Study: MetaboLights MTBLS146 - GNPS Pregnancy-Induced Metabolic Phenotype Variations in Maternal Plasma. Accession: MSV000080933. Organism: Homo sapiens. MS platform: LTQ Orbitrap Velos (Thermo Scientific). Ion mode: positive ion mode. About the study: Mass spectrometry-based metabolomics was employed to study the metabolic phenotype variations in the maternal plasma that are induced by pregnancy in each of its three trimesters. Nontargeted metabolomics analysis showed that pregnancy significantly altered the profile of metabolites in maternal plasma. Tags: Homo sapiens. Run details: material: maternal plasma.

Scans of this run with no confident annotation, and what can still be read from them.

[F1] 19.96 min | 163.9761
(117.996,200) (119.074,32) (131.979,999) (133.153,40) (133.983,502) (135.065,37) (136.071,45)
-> Reads as inorganic or metal-containing ion. This scan alone may not settle the call. Estimated probability 0.74.

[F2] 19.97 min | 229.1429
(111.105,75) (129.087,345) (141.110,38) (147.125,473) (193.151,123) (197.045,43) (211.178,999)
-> Ion formula probably C12H21O4+. This scan alone may not settle the call. Much of the strong signal is not assigned to this ion.

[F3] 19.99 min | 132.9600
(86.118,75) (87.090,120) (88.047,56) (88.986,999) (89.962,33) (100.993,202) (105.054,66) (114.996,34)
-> Reads as inorganic or metal-containing ion. This scan alone may not settle the call. Estimated probability 0.78.

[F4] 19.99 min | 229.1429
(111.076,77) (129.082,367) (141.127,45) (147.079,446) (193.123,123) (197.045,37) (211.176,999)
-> Ion formula probably C12H21O4+. This scan alone may not settle the call. Much of the strong signal is not assigned to this ion.

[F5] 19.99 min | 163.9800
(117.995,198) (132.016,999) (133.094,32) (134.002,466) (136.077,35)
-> Reads as inorganic or metal-containing ion. This scan alone may not settle the call. Estimated probability 0.78.

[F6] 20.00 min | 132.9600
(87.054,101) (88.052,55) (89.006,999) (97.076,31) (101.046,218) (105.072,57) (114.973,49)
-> Reads as inorganic or metal-containing ion. This scan alone may not settle the call. Estimated probability 0.78.

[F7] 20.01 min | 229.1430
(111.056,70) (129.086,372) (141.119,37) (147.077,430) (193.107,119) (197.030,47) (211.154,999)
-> Ion formula probably C12H21O4+. This scan alone may not settle the call. Much of the strong signal is not assigned to this ion.

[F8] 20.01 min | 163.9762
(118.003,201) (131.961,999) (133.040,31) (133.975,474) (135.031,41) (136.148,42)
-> Reads as inorganic or metal-containing ion. This scan alone may not settle the call. Estimated probability 0.57.
